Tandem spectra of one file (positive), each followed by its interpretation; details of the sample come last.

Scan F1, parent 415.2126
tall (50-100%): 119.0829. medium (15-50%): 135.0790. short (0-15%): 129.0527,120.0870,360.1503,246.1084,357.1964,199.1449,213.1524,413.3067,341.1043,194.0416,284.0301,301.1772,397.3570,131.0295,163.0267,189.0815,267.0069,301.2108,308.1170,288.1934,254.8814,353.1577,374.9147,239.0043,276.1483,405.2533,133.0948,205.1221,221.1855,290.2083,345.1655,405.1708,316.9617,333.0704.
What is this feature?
Likely formula C24H30O6 ([M+H]+, ion C24H31O6+). Some main peaks are unassigned, so the spectrum may be mixed. Eluted at 4.0 min.

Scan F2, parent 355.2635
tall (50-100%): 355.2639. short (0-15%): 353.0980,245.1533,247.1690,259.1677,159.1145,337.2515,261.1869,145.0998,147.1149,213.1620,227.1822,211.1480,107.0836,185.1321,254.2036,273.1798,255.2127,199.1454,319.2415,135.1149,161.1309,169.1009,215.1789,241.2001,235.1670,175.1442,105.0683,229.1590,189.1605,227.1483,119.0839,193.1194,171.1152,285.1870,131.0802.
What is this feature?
Likely formula C24H38O4 ([M+H-2H2O]+, ion C24H35O2+). Likely class: Steroids and steroid derivatives. Eluted at 3.7 min.
Candidates for C24H38O4 [M+H-2H2O]+, with the chance of each: 0.30 Apocholic acid, CC(CCC(=O)O)C1CCC2=C3CCC4CC(O)CCC4(C)C3CC(O)C21C; 0.27 CC(CCC(=O)O)C1CCC2C3C(O)CC4CCC=CC4(C)C3CC(O)C12C; 0.43 not listed
Annotated peaks: 105.0683 C8H9+; 107.0836 C8H11+; 119.0839 C9H11+; 135.1149 C10H15+; 145.0998 C11H13+; 147.1149 C11H15+; 159.1145 C12H15+; 161.1309 C12H17+; 169.1009 C13H13+; 171.1152 C13H15+; 185.1321 C14H17+; 193.1194 C12H17O2+; 199.1454 C15H19+; 211.1480 C16H19+; 213.1620 C16H21+; 215.1789 C16H23+; 229.1590 C16H21O+; 235.1670 C15H23O2+; 245.1533 C16H21O2+; 247.1690 C16H23O2+; 259.1677 C17H23O2+ loss of C7H12; 319.2415 C24H31+ loss of 2 H2O; 337.2515 C24H33O+ loss of H2O; 355.2639 C24H35O2+ (precursor)

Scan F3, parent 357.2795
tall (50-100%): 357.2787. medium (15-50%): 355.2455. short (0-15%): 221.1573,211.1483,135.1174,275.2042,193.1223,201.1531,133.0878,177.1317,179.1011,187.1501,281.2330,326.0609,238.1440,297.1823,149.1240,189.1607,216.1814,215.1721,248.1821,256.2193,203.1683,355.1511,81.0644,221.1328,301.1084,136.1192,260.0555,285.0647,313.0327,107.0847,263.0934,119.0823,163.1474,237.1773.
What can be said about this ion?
Ion formula probably C24H37O2+. This scan alone may not settle the call. Eluted at 3.8 min.

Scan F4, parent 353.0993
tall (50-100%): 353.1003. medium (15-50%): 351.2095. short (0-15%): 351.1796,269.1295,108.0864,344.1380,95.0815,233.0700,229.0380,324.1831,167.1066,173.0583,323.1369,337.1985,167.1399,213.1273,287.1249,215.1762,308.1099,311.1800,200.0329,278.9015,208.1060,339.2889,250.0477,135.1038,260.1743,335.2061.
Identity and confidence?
Ion formula probably C18H18NaO6+. This ion alone may not settle the call. Eluted at 3.8 min.

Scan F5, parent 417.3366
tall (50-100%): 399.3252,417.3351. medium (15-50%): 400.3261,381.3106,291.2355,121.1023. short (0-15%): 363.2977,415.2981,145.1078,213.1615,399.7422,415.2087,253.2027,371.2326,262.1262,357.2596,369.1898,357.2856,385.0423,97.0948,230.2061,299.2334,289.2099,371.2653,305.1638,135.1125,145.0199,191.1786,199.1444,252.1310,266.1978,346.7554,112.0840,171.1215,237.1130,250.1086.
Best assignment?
The ion is C27H45O3+. Eluted at 3.7 min.

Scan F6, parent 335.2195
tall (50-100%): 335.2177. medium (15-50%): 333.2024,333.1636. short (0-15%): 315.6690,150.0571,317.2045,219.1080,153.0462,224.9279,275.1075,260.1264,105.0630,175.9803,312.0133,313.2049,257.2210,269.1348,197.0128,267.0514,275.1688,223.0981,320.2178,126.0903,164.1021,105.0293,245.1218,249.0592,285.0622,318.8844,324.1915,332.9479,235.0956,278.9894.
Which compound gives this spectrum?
Ion formula probably C20H31O4+. This scan alone may not settle the call. Eluted at 3.9 min.

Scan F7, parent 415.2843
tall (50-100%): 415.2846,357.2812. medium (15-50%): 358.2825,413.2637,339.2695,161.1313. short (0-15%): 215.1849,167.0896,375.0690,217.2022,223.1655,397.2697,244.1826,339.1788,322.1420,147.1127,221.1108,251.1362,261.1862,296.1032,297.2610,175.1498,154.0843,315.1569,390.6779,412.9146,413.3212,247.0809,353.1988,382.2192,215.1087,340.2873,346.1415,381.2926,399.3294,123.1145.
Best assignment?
The ion is C24H40NaO4+. This scan alone may not settle the call. Eluted at 3.9 min.

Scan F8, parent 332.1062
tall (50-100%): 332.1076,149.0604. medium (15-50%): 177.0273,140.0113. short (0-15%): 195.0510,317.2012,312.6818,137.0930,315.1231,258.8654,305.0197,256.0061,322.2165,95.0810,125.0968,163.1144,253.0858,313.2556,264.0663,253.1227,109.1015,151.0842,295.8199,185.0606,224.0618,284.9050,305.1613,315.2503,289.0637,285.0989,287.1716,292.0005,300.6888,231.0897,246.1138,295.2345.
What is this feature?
Ion formula probably C12H24NNaO4PS+. This ion alone may not settle the call. Eluted at 3.6 min.

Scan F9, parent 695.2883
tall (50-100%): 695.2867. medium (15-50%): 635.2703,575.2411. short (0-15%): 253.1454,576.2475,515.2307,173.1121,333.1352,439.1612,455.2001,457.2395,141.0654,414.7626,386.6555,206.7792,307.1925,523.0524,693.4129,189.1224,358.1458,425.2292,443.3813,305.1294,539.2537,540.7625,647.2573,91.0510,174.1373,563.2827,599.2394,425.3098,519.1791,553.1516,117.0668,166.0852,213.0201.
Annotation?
Ion formula probably C32H48NaO15+. This scan alone may not settle the call. Eluted at 3.8 min.
Annotated peaks: 189.1224 C11H18NaO+; 455.2001 C24H32NaO7+; 519.1791 C24H32NaO11+; 539.2537 C29H40NaO8+; 553.1516 C23H30NaO14+; 695.2867 C32H48NaO15+ (precursor)

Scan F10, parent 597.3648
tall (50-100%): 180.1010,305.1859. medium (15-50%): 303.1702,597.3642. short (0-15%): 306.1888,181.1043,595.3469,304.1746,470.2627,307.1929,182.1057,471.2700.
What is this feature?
[M+H]+ of C33H48N4O6; best candidate, uncertain: Stercobilinogen, CCC1C(=O)NC(Cc2[nH]c(Cc3[nH]c(CC4NC(=O)C(C)C4CC)c(C)c3CCC(=O)O)c(CCC(=O)O)c2C)C1C. Eluted at 3.8 min.
Candidates for C33H48N4O6 [M+H]+, with the chance of each: 0.55 Stercobilinogen, CCC1C(=O)NC(Cc2[nH]c(Cc3[nH]c(CC4NC(=O)C(C)C4CC)c(C)c3CCC(=O)O)c(CCC(=O)O)c2C)C1C; 0.45 not listed
Annotated peaks: 180.1010 C10H14NO2+; 597.3642 C33H49N4O6+ (precursor)

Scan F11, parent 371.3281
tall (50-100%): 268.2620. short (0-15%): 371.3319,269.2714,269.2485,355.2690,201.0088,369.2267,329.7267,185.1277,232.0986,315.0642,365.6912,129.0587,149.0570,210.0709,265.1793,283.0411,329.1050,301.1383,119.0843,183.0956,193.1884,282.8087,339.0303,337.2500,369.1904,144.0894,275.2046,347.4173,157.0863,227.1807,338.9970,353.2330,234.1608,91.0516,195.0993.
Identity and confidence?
The ion is C21H43N2O3+. This scan alone may not settle the call. Eluted at 4.0 min.
Annotated peaks: 119.0843 C9H11+; 157.0863 C8H13O3+; 185.1277 C9H17N2O2+; 195.0993 C11H15O3+; 268.2620 C17H34NO+; 269.2485 C17H33O2+

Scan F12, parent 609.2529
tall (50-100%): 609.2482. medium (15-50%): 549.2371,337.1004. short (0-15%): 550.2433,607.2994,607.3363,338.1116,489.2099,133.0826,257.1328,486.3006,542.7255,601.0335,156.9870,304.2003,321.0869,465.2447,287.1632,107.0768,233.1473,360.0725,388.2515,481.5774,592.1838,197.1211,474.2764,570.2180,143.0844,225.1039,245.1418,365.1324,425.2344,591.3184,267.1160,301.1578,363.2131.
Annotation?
Ion formula probably C28H42NaO13+. This scan alone may not settle the call. Eluted at 3.7 min.

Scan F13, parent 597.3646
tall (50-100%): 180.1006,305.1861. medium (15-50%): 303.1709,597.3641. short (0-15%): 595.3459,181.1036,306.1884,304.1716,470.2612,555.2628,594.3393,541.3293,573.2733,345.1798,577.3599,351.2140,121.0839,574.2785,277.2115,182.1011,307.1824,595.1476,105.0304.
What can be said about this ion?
[M+H]+ of C33H48N4O6; best candidate, uncertain: Stercobilinogen, CCC1C(=O)NC(Cc2[nH]c(Cc3[nH]c(CC4NC(=O)C(C)C4CC)c(C)c3CCC(=O)O)c(CCC(=O)O)c2C)C1C. Likely class: Tetrapyrroles and derivatives. Eluted at 3.8 min.
Candidates for C33H48N4O6 [M+H]+, with the chance of each: 0.55 Stercobilinogen, CCC1C(=O)NC(Cc2[nH]c(Cc3[nH]c(CC4NC(=O)C(C)C4CC)c(C)c3CCC(=O)O)c(CCC(=O)O)c2C)C1C; 0.45 not listed
Annotated peaks: 180.1006 C10H14NO2+; 470.2612 C26H36N3O5+; 597.3641 C33H49N4O6+ (precursor)

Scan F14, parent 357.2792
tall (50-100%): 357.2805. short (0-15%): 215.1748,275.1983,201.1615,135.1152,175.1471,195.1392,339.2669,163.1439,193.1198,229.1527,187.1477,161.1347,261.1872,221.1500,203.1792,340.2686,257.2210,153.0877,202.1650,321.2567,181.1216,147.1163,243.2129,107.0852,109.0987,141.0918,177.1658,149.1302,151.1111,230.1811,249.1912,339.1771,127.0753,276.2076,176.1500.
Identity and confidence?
Ion formula probably C24H37O2+. Eluted at 3.8 min.
Annotated peaks: 107.0852 C8H11+; 127.0753 C7H11O2+; 135.1152 C10H15+; 141.0918 C8H13O2+; 147.1163 C11H15+; 149.1302 C11H17+; 151.1111 C10H15O+; 175.1471 C13H19+; 181.1216 C11H17O2+; 187.1477 C14H19+; 193.1198 C12H17O2+; 195.1392 C12H19O2+; 201.1615 C15H21+; 203.1792 C15H23+; 275.1983 C18H27O2+ loss of C6H10; 321.2567 C24H33+ loss of 2 H2O; 339.2669 C24H35O+ loss of H2O; 357.2805 C24H37O2+ (precursor)

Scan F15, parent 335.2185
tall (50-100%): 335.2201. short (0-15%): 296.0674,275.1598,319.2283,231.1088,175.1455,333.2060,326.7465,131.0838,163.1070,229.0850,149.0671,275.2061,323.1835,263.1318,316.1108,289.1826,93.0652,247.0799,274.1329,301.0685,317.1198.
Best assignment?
Ion formula probably C18H32NaO4+. This scan alone may not settle the call. Eluted at 4.1 min.

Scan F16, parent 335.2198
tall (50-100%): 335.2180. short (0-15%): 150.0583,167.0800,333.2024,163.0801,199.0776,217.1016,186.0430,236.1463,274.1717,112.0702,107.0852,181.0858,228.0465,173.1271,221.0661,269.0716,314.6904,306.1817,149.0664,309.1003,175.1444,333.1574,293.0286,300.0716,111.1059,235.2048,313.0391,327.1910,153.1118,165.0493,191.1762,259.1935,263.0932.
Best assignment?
Ion formula probably C18H32NaO4+. This scan alone may not settle the call. Eluted at 4.1 min.

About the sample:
Sample origin: Homo sapiens
Instrument: maXis
Material: feces
Clinical group: healthy
Study: DrugMetabolism
MassIVE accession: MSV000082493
